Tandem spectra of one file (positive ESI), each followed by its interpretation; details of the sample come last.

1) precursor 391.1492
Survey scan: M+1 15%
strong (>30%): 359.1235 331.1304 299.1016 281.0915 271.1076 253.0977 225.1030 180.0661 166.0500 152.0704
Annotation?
Ion C19H23N2O7+, likely [M+H]+ of C19H22N2O7; structure open. RT 0.9 min. Energy setting: 50.
Peak assignments: m/z 152.0704 C8H10NO2+; m/z 166.0500 C8H8NO3+; m/z 180.0661 C9H10NO3+; m/z 253.0977 C15H13N2O2+; m/z 271.1076 C15H15N2O3+; m/z 281.0915 C16H13N2O3+; m/z 299.1016 C16H15N2O4+ (loss of C3H8O3); m/z 359.1235 C18H19N2O6+ (loss of CH4O)

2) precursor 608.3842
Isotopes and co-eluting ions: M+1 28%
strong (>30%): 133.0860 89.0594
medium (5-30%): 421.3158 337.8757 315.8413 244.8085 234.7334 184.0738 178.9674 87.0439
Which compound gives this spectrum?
Tentatively HO-PEG13-OH, OCCOCCOCCOCCOCCOCCOCCOCCOCCOCCOCCOCCOCCO (C26H54O14, [M+NH4]+). A better scan would help confirm this. RT 0.9 min. Energy setting: 50.
Candidates for C26H54O14 [M+NH4]+, with the chance of each: 61% HO-PEG13-OH, OCCOCCOCCOCCOCCOCCOCCOCCOCCOCCOCCOCCOCCO; 39% something else
Peak assignments: m/z 87.0439 C4H7O2+; m/z 89.0594 C4H9O2+; m/z 133.0860 C6H13O3+

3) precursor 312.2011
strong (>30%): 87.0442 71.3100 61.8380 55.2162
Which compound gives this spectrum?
Tentative composition C13H30NO7+. A better scan would help confirm this. Much of the strong signal is not assigned to this ion. The spectrum may be mixed. RT 0.9 min. Energy setting: 50.

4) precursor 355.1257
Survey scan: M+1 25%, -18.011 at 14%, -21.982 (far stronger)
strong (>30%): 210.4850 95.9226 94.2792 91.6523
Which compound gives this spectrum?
Tentative composition C17H20N2NaO5+. Another ion of the same compound would help confirm this. Much of the strong signal is not assigned to this ion. RT 0.9 min. Energy setting: 50.

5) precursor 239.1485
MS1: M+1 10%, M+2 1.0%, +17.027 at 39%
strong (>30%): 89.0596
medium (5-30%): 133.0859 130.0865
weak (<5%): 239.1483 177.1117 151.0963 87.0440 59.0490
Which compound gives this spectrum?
Likely pentaethylene glycol, OCCOCCOCCOCCOCCO (C10H22O6, [M+H]+). RT 1.0 min. Energy setting: 50.
Candidates for C10H22O6 [M+H]+, with the chance of each: 89% pentaethylene glycol, OCCOCCOCCOCCOCCO; 11% something else
Peak assignments: m/z 89.0596 C4H9O2+; m/z 133.0859 C6H13O3+; m/z 239.1483 C10H23O6+ (precursor)

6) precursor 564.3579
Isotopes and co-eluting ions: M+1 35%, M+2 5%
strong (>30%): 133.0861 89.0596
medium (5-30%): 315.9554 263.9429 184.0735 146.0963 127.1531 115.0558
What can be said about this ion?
Tentatively dodecaethylene glycol, OCCOCCOCCOCCOCCOCCOCCOCCOCCOCCOCCOCCO or a related isomer (C24H50O13, [M+NH4]+). RT 1.0 min. Energy setting: 50.
Candidates for C24H50O13 [M+NH4]+, with the chance of each: 50% dodecaethylene glycol, OCCOCCOCCOCCOCCOCCOCCOCCOCCOCCOCCOCCO; 3% COC(COCCOCCOCCOCCOCCOCCOCCOCCOCCOCCO)OC; 47% something else
Peak assignments: m/z 89.0596 C4H9O2+; m/z 133.0861 C6H13O3+; m/z 184.0735 C9H12O4+•

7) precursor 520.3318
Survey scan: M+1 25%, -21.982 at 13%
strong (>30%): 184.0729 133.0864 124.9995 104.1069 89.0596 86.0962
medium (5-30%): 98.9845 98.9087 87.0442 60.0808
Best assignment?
Small ions: 104.1069 C5H14NO+, 89.0596 C4H9O2+, 87.0442 C4H7O2+, 86.0962 C5H12N+, 60.0808 C3H10N+. RT 1.0 min. Energy setting: 50.

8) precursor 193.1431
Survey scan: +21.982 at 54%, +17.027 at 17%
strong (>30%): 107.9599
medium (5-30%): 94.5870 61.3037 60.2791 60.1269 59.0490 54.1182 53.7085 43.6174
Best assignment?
Ion formula C9H21O4+; adduct and structure open. A better scan would help confirm this. Much of the strong signal is not assigned to this ion. RT 1.0 min. Energy setting: 50.

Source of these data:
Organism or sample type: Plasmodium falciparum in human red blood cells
Instrument: Thermo Orbitrap Exploris 240
Sample metadata: material: red blood cells; treatment: vehicle (DMSO); health: infected; strain: PfD7-GFP; time: 8 h; chromatography: HILIC; Atlantis Premier BEH Z-HILIC (100 x 2.1mm, 1.7um)
Dataset: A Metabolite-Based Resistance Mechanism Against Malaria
